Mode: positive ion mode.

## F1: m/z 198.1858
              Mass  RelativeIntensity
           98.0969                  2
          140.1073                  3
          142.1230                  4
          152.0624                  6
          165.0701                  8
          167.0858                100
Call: Ion formula probably C12H24NO+. Much of the strong signal is not assigned to this ion.

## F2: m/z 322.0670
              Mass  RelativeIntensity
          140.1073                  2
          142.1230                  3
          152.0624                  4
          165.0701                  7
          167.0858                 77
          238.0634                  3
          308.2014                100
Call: Ion formula probably C16H17ClNO2S+. Much of the strong signal is not assigned to this ion.

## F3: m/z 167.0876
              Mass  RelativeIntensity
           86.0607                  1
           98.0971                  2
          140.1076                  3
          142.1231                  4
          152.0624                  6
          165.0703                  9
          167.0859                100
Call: Unassigned.

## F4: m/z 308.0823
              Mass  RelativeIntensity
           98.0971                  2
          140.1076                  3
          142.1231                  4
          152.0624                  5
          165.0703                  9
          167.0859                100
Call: Ranked ion formulas (unconfirmed): C17H16ClNNaO+ 0.12.

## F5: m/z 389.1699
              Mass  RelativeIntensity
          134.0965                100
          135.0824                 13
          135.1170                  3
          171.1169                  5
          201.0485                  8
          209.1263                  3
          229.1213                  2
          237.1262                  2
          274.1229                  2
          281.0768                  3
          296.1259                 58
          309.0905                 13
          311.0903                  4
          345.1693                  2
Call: Small ions: 171.1169 C13H15+, 134.0965 C9H12N+.

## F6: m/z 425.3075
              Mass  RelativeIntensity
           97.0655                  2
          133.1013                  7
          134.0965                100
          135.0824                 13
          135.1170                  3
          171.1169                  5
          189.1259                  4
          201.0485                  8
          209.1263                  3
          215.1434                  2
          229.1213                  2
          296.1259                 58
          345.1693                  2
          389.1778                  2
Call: Small ions: 171.1169 C13H15+, 134.0965 C9H12N+, 133.1013 C10H13+.

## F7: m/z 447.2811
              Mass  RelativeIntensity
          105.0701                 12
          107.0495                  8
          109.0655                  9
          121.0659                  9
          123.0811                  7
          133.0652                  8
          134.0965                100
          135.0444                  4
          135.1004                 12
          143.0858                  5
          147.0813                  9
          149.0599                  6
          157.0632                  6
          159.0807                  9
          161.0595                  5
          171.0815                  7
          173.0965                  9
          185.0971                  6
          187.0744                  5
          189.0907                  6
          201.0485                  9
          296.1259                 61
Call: Small ions: 143.0858 C11H11+, 134.0965 C9H12N+, 123.0811 C8H11O+, 121.0659 C8H9O+, 109.0655 C7H9O+, 105.0701 C8H9+.

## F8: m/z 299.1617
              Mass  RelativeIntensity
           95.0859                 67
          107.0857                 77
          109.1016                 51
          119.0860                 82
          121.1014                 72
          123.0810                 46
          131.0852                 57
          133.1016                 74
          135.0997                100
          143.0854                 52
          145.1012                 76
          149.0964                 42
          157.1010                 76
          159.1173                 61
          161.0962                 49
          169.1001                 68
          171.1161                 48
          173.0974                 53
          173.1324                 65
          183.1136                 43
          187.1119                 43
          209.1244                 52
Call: Small ions: 173.1324 C13H17+, 159.1173 C12H15+, 157.1010 C12H13+, 145.1012 C11H13+, 143.0854 C11H11+, 133.1016 C10H13+, 131.0852 C10H11+, 121.1014 C9H13+, 119.0860 C9H11+, 109.1016 C8H13+, 107.0857 C8H11+, 95.0859 C7H11+.

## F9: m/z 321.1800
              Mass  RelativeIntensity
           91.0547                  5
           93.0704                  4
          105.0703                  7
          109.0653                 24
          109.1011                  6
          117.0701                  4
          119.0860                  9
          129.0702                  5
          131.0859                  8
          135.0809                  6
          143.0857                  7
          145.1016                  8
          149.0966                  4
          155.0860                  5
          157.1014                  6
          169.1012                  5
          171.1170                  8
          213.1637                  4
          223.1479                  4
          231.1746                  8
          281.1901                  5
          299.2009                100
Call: Small ions: 171.1170 C13H15+, 169.1012 C13H13+, 157.1014 C12H13+, 145.1016 C11H13+, 143.0857 C11H11+, 131.0859 C10H11+, 129.0702 C10H9+, 119.0860 C9H11+, 109.1011 C8H13+, 105.0703 C8H9+.

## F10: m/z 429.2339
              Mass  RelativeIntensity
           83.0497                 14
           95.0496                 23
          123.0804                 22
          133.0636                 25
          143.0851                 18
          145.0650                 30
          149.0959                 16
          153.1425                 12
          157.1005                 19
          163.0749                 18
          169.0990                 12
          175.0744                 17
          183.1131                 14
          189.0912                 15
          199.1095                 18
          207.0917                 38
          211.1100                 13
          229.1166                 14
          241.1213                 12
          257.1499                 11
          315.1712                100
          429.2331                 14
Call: Small ions: 83.0497 C5H7O+.

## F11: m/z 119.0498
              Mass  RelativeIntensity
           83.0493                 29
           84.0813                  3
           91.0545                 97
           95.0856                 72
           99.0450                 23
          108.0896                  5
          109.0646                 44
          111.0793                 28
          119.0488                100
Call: Ion formula C8H7O+; adduct and structure open.

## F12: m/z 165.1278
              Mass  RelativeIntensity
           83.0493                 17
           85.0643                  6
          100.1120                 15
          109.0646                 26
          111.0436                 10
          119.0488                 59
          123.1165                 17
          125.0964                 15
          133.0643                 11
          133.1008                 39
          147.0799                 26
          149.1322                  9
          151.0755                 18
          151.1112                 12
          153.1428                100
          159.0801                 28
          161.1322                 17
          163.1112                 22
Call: Ion formula probably C11H17O+. Much of the strong signal is not assigned to this ion.

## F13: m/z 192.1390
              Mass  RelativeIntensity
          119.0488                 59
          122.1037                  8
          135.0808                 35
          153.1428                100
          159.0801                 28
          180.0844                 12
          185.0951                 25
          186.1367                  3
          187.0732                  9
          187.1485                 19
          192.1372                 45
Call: Ion formula probably C12H18NO+. Much of the strong signal is not assigned to this ion.

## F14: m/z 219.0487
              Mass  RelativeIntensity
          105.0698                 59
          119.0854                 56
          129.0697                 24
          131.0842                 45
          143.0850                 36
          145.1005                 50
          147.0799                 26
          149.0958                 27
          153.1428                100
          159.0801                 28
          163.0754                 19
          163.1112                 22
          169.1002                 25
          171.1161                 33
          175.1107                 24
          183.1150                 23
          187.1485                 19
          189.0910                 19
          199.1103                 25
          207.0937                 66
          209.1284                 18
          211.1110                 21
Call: Small ions: 129.0697 C10H9+, 105.0698 C8H9+.

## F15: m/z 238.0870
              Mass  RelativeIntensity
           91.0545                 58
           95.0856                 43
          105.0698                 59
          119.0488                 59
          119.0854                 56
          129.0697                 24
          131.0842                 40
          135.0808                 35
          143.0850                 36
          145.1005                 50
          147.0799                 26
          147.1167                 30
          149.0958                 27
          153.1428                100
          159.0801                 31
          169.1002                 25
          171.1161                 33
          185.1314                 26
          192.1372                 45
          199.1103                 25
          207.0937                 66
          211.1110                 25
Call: Small ions: 129.0697 C10H9+, 105.0698 C8H9+, 91.0545 C7H7+. Often a marker: 91.0545 (benzyl or tropylium); isomers are possible.
